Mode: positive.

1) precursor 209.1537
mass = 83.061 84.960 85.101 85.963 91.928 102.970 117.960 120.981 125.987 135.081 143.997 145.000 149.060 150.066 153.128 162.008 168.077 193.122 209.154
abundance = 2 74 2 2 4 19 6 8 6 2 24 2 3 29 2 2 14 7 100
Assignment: Best ion formula, uncertain: C13H21O2+. This spectrum alone may not be enough to confirm it. Some main peaks are unassigned, so the spectrum may be mixed. Observed at 4.5 min.

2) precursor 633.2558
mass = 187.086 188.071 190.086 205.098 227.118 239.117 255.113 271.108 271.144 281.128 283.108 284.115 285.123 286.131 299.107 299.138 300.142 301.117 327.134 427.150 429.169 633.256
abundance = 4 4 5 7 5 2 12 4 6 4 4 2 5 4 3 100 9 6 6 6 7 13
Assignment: Best ion formula, uncertain: C33H37N4O9+. Observed at 4.5 min.
Annotated peaks: 188.071 C11H10NO2+; 190.086 C11H12NO2+; 205.098 C11H13N2O2+; 227.118 C14H15N2O+; 255.113 C15H15N2O2+; 271.108 C15H15N2O3+; 271.144 C16H19N2O2+; 285.123 C16H17N2O3+; 299.138 C17H19N2O3+; 301.117 C16H17N2O4+; 327.134 C18H19N2O4+; 427.150 C22H23N2O7+; 429.169 C27H25O5+; 633.256 precursor

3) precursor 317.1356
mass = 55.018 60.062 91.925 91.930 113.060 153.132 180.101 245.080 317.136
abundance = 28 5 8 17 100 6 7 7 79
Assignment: Best ion formula, uncertain: C16H22NaO5+. Observed at 4.5 min.
Annotated peaks: 55.018 C3H3O+; 113.060 C6H9O2+; 317.136 precursor

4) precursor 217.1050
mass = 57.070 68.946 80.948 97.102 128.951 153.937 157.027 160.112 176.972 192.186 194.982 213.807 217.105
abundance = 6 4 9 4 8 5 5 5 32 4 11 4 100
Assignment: Likely inorganic or metal-containing ion. Observed at 4.6 min.

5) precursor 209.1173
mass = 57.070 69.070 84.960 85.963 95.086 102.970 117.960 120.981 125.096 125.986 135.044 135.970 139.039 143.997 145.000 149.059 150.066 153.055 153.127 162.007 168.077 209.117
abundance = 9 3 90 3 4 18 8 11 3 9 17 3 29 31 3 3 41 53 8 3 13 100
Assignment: Ion formula C12H17O3+; adduct and structure open. A better scan would help confirm this. Observed at 4.6 min.

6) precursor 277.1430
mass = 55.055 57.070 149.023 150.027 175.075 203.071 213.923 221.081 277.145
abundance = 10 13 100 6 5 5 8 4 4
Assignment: Likely formula C16H20O4 ([M+H]+, ion C16H21O4+). Observed at 4.6 min.
Annotated peaks: 55.055 C4H7+; 57.070 C4H9+; 149.023 C8H5O3+; 175.075 C11H11O2+; 203.071 C12H11O3+ loss of C4H10O; 221.081 C12H13O4+ loss of C4H8; 277.145 precursor
Candidates for C16H20O4 [M+H]+, with the chance of each: Phthalic acid, isobutyl 2-methylallyl ester, C=C(C)COC(=O)c1ccccc1C(=O)OCC(C)C 9%; C=C(C)COC(=O)c1ccccc1C(=O)OCCCC (in silico) 4%; something else 87%

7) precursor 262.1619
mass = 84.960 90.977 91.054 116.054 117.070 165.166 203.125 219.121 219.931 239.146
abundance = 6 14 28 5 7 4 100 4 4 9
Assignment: Small ions: 117.070 C9H9+, 91.054 C7H7+. Observed at 4.7 min.

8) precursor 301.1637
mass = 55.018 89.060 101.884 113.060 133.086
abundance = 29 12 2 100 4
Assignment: Likely formula C15H24O6 ([M+H]+, ion C15H25O6+). Observed at 4.7 min.
Annotated peaks: 55.018 C3H3O+; 89.060 C4H9O2+; 113.060 C6H9O2+; 133.086 C6H13O3+
Candidates for C15H24O6 [M+H]+, with the chance of each: 2-[2-(2-prop-2-enoyloxypropoxy)propoxy]propyl prop-2-enoate, C=CC(=O)OCC(C)OCC(C)OCC(C)OC(=O)C=C 33%; C=CC(=O)OCC(C)OCC(C)OC(C)COC(=O)C=C 12%; C=CC(=O)OC(C)COCC(C)OCC(C)OC(=O)C=C 10%; 3-[3-(3-prop-2-enoyloxypropoxy)propoxy]propyl prop-2-enoate, C=CC(=O)OCCCOCCCOCCCOC(=O)C=C 3%; something else 42%

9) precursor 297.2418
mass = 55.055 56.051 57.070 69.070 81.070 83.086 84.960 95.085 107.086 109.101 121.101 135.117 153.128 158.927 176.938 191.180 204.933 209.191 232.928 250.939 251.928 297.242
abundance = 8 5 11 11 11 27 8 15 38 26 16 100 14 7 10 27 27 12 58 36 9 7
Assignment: Best ion formula, uncertain: C18H33O3+. Observed at 4.7 min.
Annotated peaks: 55.055 C4H7+; 57.070 C4H9+; 69.070 C5H9+; 81.070 C6H9+; 83.086 C6H11+; 95.085 C7H11+; 107.086 C8H11+; 109.101 C8H13+; 121.101 C9H13+; 135.117 C10H15+; 153.128 C10H17O+; 191.180 C14H23+; 209.191 C14H25O+ loss of C4H8O2; 297.242 precursor

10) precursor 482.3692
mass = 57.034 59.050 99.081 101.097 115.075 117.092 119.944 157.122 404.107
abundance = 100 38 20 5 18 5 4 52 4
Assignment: Likely formula C24H48O8 ([M+NH4]+, ion C24H52NO8+). Class: Organooxygen compounds. Observed at 4.8 min.
Annotated peaks: 57.034 C3H5O+; 59.050 C3H7O+; 99.081 C6H11O+; 101.097 C6H13O+; 115.075 C6H11O2+; 117.092 C6H13O2+; 157.122 C9H17O2+
Candidates for C24H48O8 [M+NH4]+, with the chance of each: C=CCOCC(C)OCC(C)OCC(C)OCC(C)OCC(C)OCC(C)OCC(C)O (in silico) 22%; something else 78%

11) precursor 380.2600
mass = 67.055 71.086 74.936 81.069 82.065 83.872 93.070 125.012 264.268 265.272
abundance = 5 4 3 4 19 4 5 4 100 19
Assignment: Small ions: 82.065 C5H8N+, 67.055 C5H7+. Observed at 5.0 min.

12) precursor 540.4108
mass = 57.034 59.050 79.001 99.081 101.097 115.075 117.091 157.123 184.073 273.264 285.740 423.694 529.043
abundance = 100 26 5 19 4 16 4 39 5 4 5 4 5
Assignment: Likely formula C27H54O9 ([M+NH4]+, ion C27H58NO9+). Class: Organooxygen compounds. Observed at 5.0 min.
Annotated peaks: 57.034 C3H5O+; 59.050 C3H7O+; 99.081 C6H11O+; 101.097 C6H13O+; 115.075 C6H11O2+; 157.123 C9H17O2+
Candidates for C27H54O9 [M+NH4]+, with the chance of each: C=CCOCC(C)OCC(C)OCC(C)OCC(C)OCC(C)OCC(C)OCC(C)OCC(C)O (in silico) 19%; C=CCOC(C)COC(C)COC(C)COC(C)COC(C)COC(C)COC(C)COC(C)CO (in silico) 3%; something else 78%

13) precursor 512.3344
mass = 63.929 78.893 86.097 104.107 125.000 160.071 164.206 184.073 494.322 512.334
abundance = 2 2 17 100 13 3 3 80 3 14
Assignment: A weak lead: LPC 16:0;O, C24H50NO8P, [M+H]+. Observed at 5.0 min.
Annotated peaks: 86.097 C5H12N+; 104.107 C5H14NO+; 125.000 C2H6O4P+; 184.073 C5H15NO4P+; 512.334 precursor

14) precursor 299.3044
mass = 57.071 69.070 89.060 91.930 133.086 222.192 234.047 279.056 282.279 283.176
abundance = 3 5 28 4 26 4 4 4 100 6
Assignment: Likely formula C18H38N2O ([M+H]+, ion C18H39N2O+). Observed at 5.1 min.
Annotated peaks: 69.070 C5H9+; 282.279 C18H36NO+ loss of NH3
Candidates for C18H38N2O [M+H]+, with the chance of each: N-(2-aminoethyl)hexadecanamide, CCCCCCCCCCCCCCCC(=O)NCCN 27%; CCCCCCCCCCCCCCC(=O)NCCCN (in silico) 8%; something else 65%

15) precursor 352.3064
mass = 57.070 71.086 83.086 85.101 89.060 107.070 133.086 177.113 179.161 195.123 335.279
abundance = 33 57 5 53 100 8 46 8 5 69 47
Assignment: [M+NH4]+ of C18H38O5; a weak lead is 2-[2-[2-(2-decoxyethoxy)ethoxy]ethoxy]ethanol, CCCCCCCCCCOCCOCCOCCOCCO or something close to it. Observed at 5.1 min.
Annotated peaks: 57.070 C4H9+; 71.086 C5H11+; 83.086 C6H11+; 85.101 C6H13+; 107.070 C4H11O3+; 195.123 C8H19O5+; 335.279 C18H39O5+ loss of NH3
Candidates for C18H38O5 [M+NH4]+, with the chance of each: 2-[2-[2-(2-decoxyethoxy)ethoxy]ethoxy]ethanol, CCCCCCCCCCOCCOCCOCCOCCO 61%; 2-[2-[2-[2-(8-methylnonoxy)ethoxy]ethoxy]ethoxy]ethanol, CC(C)CCCCCCCOCCOCCOCCOCCO 7%; something else 32%

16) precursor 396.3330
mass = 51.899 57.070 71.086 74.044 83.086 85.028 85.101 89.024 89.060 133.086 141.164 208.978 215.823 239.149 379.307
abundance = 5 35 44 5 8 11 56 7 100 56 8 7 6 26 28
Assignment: [M+NH4]+ of C20H42O6; a weak lead is 2-[2-[2-[2-(2-decoxyethoxy)ethoxy]ethoxy]ethoxy]ethanol, CCCCCCCCCCOCCOCCOCCOCCOCCO or something close to it. Observed at 5.2 min.
Annotated peaks: 57.070 C4H9+; 71.086 C5H11+; 83.086 C6H11+; 85.028 C4H5O2+; 85.101 C6H13+; 89.024 C3H5O3+; 89.060 C4H9O2+; 133.086 C6H13O3+; 141.164 C10H21+; 239.149 C10H23O6+; 379.307 C20H43O6+ loss of NH3
Candidates for C20H42O6 [M+NH4]+, with the chance of each: 2-[2-[2-[2-(2-decoxyethoxy)ethoxy]ethoxy]ethoxy]ethanol, CCCCCCCCCCOCCOCCOCCOCCOCCO 51%; CCCCC(C)CCCCOCCOCCOCCOCCOCCO 6%; CCCCCCC(C)CCOCCOCCOCCOCCOCCO 5%; CC(C)CCCCCCCOCCOCCOCCOCCOCCO 4%; CCCCCC(C)CCCOCCOCCOCCOCCOCCO 4%; something else 30%

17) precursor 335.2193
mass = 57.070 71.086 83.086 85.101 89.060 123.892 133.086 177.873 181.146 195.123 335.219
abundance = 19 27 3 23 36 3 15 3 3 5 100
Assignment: Best ion formula, uncertain: C18H32NaO4+. Observed at 5.2 min.
Annotated peaks: 57.070 C4H9+; 71.086 C5H11+; 83.086 C6H11+; 85.101 C6H13+; 335.219 precursor

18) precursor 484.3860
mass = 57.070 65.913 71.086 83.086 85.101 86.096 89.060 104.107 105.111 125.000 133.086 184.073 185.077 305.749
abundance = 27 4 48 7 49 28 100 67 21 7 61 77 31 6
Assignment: Small ions: 133.086 C6H13O3+, 104.107 C5H14NO+, 89.060 C4H9O2+, 86.096 C5H12N+, 85.101 C6H13+, 83.086 C6H11+, 71.086 C5H11+, 57.070 C4H9+. Observed at 5.2 min.

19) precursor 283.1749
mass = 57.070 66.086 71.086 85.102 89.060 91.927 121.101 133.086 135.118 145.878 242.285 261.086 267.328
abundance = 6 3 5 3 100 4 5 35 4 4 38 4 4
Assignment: Likely Hexaethylene glycol, OCCOCCOCCOCCOCCOCCO or a close isomer (C12H26O7, [M+H]+). Observed at 5.2 min.
Annotated peaks: 57.070 C4H9+; 71.086 C5H11+; 89.060 C4H9O2+; 121.101 C9H13+; 133.086 C6H13O3+
Candidates for C12H26O7 [M+H]+, with the chance of each: Hexaethylene glycol, OCCOCCOCCOCCOCCOCCO 45%; something else 55%

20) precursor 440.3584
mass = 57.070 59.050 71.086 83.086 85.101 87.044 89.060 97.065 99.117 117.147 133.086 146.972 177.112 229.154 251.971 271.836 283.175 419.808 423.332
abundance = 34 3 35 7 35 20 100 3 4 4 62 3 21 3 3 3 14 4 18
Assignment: [M+NH4]+ of C22H46O7; a weak lead is CCCCCCCCCCOCCOCCOCCOCCOCCOCCO or something close to it. Observed at 5.2 min.
Annotated peaks: 57.070 C4H9+; 71.086 C5H11+; 83.086 C6H11+; 85.101 C6H13+; 87.044 C4H7O2+; 89.060 C4H9O2+; 99.117 C7H15+; 133.086 C6H13O3+; 177.112 C8H17O4+; 283.175 C12H27O7+; 423.332 C22H47O7+ loss of NH3
Candidates for C22H46O7 [M+NH4]+, with the chance of each: CCCCCCCCCCOCCOCCOCCOCCOCCOCCO 63%; CC(C)CCCCCCCOCCOCCOCCOCCOCCOCCO 6%; something else 31%

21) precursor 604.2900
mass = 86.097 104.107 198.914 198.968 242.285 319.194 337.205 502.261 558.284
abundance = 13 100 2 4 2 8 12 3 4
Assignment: Small ions: 104.107 C5H14NO+, 86.097 C5H12N+. Ranked ion formulas (unconfirmed): C27H46N3O10S+ (86% of fragment height). Observed at 5.3 min.

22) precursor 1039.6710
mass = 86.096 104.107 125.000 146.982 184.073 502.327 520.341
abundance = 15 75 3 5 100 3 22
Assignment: Best ion formula, uncertain: C52H101N2O14P2+. Observed at 5.3 min.
Annotated peaks: 86.096 C5H12N+; 104.107 C5H14NO+; 184.073 C5H15NO4P+

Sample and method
Species: Homo sapiens
MS platform: Q Exactive
Preparation in this study: DDA LC-MS/MS on Q Exactive; plasma (NIST SRM 1950) alone or spiked with PEG or swab extract.
Study design: Evaluation dataset for a computational Kendrick mass filter that removes oligomer (polymer) ions from mass spectra. Runs include plasma reference material, plasma spiked with polyethylene glycol or swab extract, and the polymer and swab extract alone.
Treatment: spiked with polyethylene glycol
Material: plasma (NIST SRM 1950)
Method: DDA, Q Exactive
Project: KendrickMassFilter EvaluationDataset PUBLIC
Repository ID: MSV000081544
